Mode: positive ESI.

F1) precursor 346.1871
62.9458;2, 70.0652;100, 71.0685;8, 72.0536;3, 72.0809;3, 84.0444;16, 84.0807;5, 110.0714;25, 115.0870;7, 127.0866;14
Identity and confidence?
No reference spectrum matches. Tentative formulas, best first: C17H24N5O3+ 0.47; C16H28NO7+ 0.10. Fragments with one fitting formula: 127.0866 C6H11N2O+, 115.0870 C5H11N2O+, 110.0714 C5H8N3+, 84.0444 C4H6NO+, 70.0652 C4H8N+. Often a marker: 110.0714 (histidine immonium), 84.0444 (glutamate or glutamine fragment), 70.0652 (proline immonium); isomers are possible. RT = 166 s

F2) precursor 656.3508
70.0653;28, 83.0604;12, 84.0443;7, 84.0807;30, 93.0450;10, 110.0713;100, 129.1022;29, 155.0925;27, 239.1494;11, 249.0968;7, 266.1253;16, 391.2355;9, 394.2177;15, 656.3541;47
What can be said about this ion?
Ion C31H46N9O7+, likely [M+H]+ of C31H45N9O7; structure open. RT = 173 s.
Fragment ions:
70.0653: C4H8N+
83.0604: C4H7N2+
84.0443: C4H6NO+
84.0807: C5H10N+
93.0450: C5H5N2+
110.0713: C5H8N3+
129.1022: C6H13N2O+
155.0925: C6H11N4O+
249.0968: C10H17O7+
266.1253: C11H16N5O3+
656.3541: precursor

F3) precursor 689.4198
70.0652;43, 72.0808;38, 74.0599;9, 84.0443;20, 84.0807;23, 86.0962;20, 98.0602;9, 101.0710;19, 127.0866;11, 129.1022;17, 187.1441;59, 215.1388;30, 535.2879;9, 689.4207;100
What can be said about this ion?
Best ion formula, uncertain: C30H57N8O10+. Another ion of the same compound would help confirm this. RT = 187 s.
Fragment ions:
70.0652: C4H8N+
72.0808: C4H10N+
74.0599: C3H8NO+
84.0443: C4H6NO+
84.0807: C5H10N+
86.0962: C5H12N+
98.0602: C5H8NO+
101.0710: C4H9N2O+
127.0866: C6H11N2O+
129.1022: C6H13N2O+
187.1441: C9H19N2O2+
215.1388: C10H19N2O3+
535.2879: C27H41N3O8+•
689.4207: precursor

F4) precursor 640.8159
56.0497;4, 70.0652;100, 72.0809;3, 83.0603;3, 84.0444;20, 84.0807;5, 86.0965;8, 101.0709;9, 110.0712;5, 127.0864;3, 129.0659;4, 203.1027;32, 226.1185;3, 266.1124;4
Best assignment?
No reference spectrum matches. No confident formula. Fragments with one fitting formula: 101.0709 C4H9N2O+, 86.0965 C5H12N+, 84.0807 C5H10N+, 84.0444 C4H6NO+, 70.0652 C4H8N+. Often a marker: 84.0444 (glutamate or glutamine fragment), 70.0652 (proline immonium); isomers are possible. RT = 207 s

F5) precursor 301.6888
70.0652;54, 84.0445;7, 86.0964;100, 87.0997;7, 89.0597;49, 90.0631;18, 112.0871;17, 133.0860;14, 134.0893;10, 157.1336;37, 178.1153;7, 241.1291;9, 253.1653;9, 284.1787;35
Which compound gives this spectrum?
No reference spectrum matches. No confident formula. Fragments with one fitting formula: 89.0597 C4H9O2+, 86.0964 C5H12N+, 84.0445 C4H6NO+, 70.0652 C4H8N+. Often a marker: 89.0597 (polyethylene glycol unit), 86.0964 (leucine or isoleucine immonium), 70.0652 (proline immonium); isomers are possible. RT = 211 s

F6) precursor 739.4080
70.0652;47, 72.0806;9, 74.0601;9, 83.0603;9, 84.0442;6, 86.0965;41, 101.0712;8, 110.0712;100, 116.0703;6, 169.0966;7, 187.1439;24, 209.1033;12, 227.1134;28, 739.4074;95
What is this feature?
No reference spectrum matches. No confident formula. Fragments with one fitting formula: 116.0703 C5H10NO2+, 110.0712 C5H8N3+, 101.0712 C4H9N2O+, 86.0965 C5H12N+, 84.0442 C4H6NO+, 83.0603 C4H7N2+, 74.0601 C3H8NO+, 72.0806 C4H10N+, 70.0652 C4H8N+. Often a marker: 110.0712 (histidine immonium), 86.0965 (leucine or isoleucine immonium), 70.0652 (proline immonium); isomers are possible. RT = 216 s

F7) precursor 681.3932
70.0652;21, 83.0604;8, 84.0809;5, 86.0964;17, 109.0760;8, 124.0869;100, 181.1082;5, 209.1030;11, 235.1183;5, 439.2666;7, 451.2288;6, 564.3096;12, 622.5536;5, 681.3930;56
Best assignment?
Ion C31H53N8O9+, likely [M+H]+ of C31H52N8O9; structure open. RT = 218 s.
Fragment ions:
70.0652: C4H8N+
83.0604: C4H7N2+
84.0809: C5H10N+
86.0964: C5H12N+
109.0760: C6H9N2+
124.0869: C6H10N3+
181.1082: C8H13N4O+
209.1030: C9H13N4O2+
451.2288: C20H31N6O6+
681.3930: precursor

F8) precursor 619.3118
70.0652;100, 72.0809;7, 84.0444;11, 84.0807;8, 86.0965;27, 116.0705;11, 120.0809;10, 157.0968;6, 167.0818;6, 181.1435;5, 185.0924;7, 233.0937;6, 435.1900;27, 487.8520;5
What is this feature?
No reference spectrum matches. No confident formula. Fragments with one fitting formula: 167.0818 C8H11N2O2+, 157.0968 C7H13N2O2+, 120.0809 C8H10N+, 116.0705 C5H10NO2+, 86.0965 C5H12N+, 84.0807 C5H10N+, 84.0444 C4H6NO+, 72.0809 C4H10N+, 70.0652 C4H8N+. Often a marker: 86.0965 (leucine or isoleucine immonium), 70.0652 (proline immonium); isomers are possible. RT = 219 s

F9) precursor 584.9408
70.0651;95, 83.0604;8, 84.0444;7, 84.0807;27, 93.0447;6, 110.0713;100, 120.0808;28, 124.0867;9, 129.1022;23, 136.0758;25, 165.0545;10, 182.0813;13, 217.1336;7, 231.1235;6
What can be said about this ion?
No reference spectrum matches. No confident formula. Fragments with one fitting formula: 136.0758 C8H10NO+, 129.1022 C6H13N2O+, 124.0867 C6H10N3+, 120.0808 C8H10N+, 110.0713 C5H8N3+, 93.0447 C5H5N2+, 84.0807 C5H10N+, 84.0444 C4H6NO+, 83.0604 C4H7N2+, 70.0651 C4H8N+. Often a marker: 136.0758 (tyrosine immonium), 120.0808 (phenylalanine immonium), 110.0713 (histidine immonium); isomers are possible. RT = 220 s

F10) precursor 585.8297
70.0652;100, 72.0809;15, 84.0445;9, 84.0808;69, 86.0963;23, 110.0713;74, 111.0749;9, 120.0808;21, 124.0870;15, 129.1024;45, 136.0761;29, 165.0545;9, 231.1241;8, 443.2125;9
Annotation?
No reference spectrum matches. No confident formula. Fragments with one fitting formula: 136.0761 C8H10NO+, 129.1024 C6H13N2O+, 124.0870 C6H10N3+, 120.0808 C8H10N+, 110.0713 C5H8N3+, 86.0963 C5H12N+, 84.0808 C5H10N+, 84.0445 C4H6NO+, 72.0809 C4H10N+, 70.0652 C4H8N+. Often a marker: 136.0761 (tyrosine immonium), 120.0808 (phenylalanine immonium), 110.0713 (histidine immonium); isomers are possible. RT = 222 s

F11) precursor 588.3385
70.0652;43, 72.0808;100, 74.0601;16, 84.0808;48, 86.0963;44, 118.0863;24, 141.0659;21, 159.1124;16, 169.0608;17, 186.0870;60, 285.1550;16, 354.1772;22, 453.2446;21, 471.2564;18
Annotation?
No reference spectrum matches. No confident formula. Fragments with one fitting formula: 169.0608 C7H9N2O3+, 141.0659 C6H9N2O2+, 118.0863 C5H12NO2+, 86.0963 C5H12N+, 84.0808 C5H10N+, 74.0601 C3H8NO+, 72.0808 C4H10N+, 70.0652 C4H8N+. Often a marker: 86.0963 (leucine or isoleucine immonium), 84.0808 (lysine or pipecolate immonium), 70.0652 (proline immonium); isomers are possible. RT = 225 s

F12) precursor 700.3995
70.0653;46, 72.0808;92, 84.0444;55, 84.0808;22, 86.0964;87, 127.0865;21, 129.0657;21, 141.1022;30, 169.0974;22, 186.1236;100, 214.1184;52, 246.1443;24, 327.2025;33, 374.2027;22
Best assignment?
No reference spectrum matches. No confident formula. Fragments with one fitting formula: 169.0974 C8H13N2O2+, 141.1022 C7H13N2O+, 129.0657 C5H9N2O2+, 127.0865 C6H11N2O+, 86.0964 C5H12N+, 84.0808 C5H10N+, 84.0444 C4H6NO+, 72.0808 C4H10N+, 70.0653 C4H8N+. Often a marker: 86.0964 (leucine or isoleucine immonium), 84.0808 (lysine or pipecolate immonium), 84.0444 (glutamate or glutamine fragment); isomers are possible. RT = 228 s

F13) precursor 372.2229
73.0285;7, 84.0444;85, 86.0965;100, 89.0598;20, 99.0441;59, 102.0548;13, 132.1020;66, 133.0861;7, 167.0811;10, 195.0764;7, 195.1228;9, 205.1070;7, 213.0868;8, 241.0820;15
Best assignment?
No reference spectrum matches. Tentative formulas, best first: C15H34NO9+ 0.63. Assuming C15H34NO9+: fragment formulas: 195.1228 C8H19O5+, 133.0861 C6H13O3+, 99.0441 C5H7O2+, 89.0598 C4H9O2+, 73.0285 C3H5O2+. RT = 231 s

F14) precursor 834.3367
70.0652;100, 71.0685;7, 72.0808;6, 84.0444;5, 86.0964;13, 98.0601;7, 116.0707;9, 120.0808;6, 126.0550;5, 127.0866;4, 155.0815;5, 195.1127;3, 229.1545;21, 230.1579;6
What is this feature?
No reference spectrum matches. No confident formula. Fragments with one fitting formula: 126.0550 C6H8NO2+, 120.0808 C8H10N+, 116.0707 C5H10NO2+, 98.0601 C5H8NO+, 86.0964 C5H12N+, 72.0808 C4H10N+, 70.0652 C4H8N+. Often a marker: 70.0652 (proline immonium); isomers are possible. RT = 267 s

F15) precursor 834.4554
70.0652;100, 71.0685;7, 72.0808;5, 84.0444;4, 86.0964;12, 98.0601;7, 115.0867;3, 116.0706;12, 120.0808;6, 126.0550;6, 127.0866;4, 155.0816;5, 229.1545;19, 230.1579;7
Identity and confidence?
Best ion formula, uncertain: C47H60N7O7+. RT = 268 s.
Fragment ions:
70.0652: C4H8N+
72.0808: C4H10N+
84.0444: C4H6NO+
86.0964: C5H12N+
98.0601: C5H8NO+
116.0706: C5H10NO2+
120.0808: C8H10N+
126.0550: C6H8NO2+
127.0866: C6H11N2O+
155.0816: C7H11N2O2+
229.1545: C11H21N2O3+

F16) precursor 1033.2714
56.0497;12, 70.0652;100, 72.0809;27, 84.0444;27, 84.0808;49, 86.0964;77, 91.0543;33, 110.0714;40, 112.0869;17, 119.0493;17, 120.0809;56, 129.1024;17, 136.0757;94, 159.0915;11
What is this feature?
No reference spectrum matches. No confident formula. Fragments with one fitting formula: 159.0915 C10H11N2+, 136.0757 C8H10NO+, 129.1024 C6H13N2O+, 120.0809 C8H10N+, 112.0869 C5H10N3+, 110.0714 C5H8N3+, 91.0543 C7H7+, 86.0964 C5H12N+, 84.0808 C5H10N+, 84.0444 C4H6NO+, 72.0809 C4H10N+, 70.0652 C4H8N+, 56.0497 C3H6N+. Often a marker: 136.0757 (tyrosine immonium), 120.0809 (phenylalanine immonium), 110.0714 (histidine immonium); isomers are possible. RT = 280 s

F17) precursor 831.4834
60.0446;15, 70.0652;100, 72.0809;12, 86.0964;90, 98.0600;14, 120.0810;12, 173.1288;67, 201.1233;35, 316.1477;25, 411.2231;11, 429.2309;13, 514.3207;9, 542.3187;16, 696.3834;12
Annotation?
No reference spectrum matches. No confident formula. Fragments with one fitting formula: 173.1288 C8H17N2O2+, 120.0810 C8H10N+, 98.0600 C5H8NO+, 86.0964 C5H12N+, 72.0809 C4H10N+, 70.0652 C4H8N+, 60.0446 C2H6NO+. Often a marker: 86.0964 (leucine or isoleucine immonium), 70.0652 (proline immonium); isomers are possible. RT = 288 s

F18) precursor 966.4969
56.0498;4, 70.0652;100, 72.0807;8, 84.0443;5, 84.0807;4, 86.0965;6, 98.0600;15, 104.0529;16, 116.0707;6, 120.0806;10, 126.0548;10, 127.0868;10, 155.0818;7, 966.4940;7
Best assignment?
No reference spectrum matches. No confident formula. Fragments with one fitting formula: 155.0818 C7H11N2O2+, 127.0868 C6H11N2O+, 126.0548 C6H8NO2+, 120.0806 C8H10N+, 116.0707 C5H10NO2+, 98.0600 C5H8NO+, 86.0965 C5H12N+, 72.0807 C4H10N+, 70.0652 C4H8N+. Often a marker: 70.0652 (proline immonium); isomers are possible. RT = 291 s

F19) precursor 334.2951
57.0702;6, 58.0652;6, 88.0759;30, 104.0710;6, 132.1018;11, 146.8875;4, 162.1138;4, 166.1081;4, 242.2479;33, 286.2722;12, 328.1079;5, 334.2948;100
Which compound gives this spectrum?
Ion C18H40NO4+, likely [M+H]+ of C18H39NO4; structure open. RT = 359 s.
Candidates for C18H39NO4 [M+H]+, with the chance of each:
CCCCCCCCCCCC[N+]([O-])(CCO)CCOCCO (in silico), p=12%
3-[2,3-dihydroxypropyl(dodecyl)amino]propane-1,2-diol, CCCCCCCCCCCCN(CC(O)CO)CC(O)CO, p=12%
other, p=76%
Fragment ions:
57.0702: C4H9+
58.0652: C3H8N+
88.0759: C4H10NO+
104.0710: C4H10NO2+
132.1018: C6H14NO2+
166.1081: C6H16NO4+ (loss of C12H24)
242.2479: C15H32NO+ (loss of C3H8O3)
334.2948: precursor

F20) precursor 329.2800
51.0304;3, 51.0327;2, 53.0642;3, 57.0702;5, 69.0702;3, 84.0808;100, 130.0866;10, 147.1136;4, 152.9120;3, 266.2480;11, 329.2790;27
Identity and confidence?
Tentatively Lauroyl Lysine, CCCCCCCCCCCC(=O)NCCCCC(N)C(=O)O or a related isomer (C18H36N2O3, [M+H]+). Class: Carboxylic acids and derivatives. RT = 363 s.
Candidates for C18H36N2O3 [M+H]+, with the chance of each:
Lauroyl Lysine, CCCCCCCCCCCC(=O)NCCCCC(N)C(=O)O, p=64%
Lys-C12:0, CCCCCCCCCCCC(=O)NC(CCCCN)C(=O)O, p=10%
other, p=26%
Fragment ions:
57.0702: C4H9+
84.0808: C5H10N+
130.0866: C6H12NO2+ (loss of C12H25NO)
147.1136: C6H15N2O2+ (loss of C12H22O)
266.2480: C17H32NO+ (loss of CH5NO2)
329.2790: precursor

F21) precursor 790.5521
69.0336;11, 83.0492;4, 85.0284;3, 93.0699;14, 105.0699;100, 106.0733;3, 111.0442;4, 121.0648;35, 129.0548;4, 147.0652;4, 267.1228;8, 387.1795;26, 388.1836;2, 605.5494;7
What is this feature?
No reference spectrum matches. No confident formula. Fragments with one fitting formula: 121.0648 C8H9O+, 105.0699 C8H9+, 93.0699 C7H9+, 69.0336 C4H5O+. RT = 374 s

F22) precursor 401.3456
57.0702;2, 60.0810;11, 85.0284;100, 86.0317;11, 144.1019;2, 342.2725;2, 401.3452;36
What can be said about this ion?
Ion formula C23H46NO4+; adduct and structure open. What was isolated is the M+1 isotope of that ion. RT = 425 s

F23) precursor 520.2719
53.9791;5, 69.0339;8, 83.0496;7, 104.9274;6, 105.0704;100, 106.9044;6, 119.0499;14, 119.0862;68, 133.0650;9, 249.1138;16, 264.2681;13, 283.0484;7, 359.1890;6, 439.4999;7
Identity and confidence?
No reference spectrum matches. No confident formula. Fragments with one fitting formula: 105.0704 C8H9+, 83.0496 C5H7O+, 69.0339 C4H5O+. RT = 495 s

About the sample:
Sample origin: Homo sapiens
MS platform: Q Exactive
Clinical group: cystic fibrosis
Treatment: before Trikafta
Data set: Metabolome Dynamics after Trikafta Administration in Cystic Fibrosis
Tags: Cystic fibrosis, TRIKAFTA
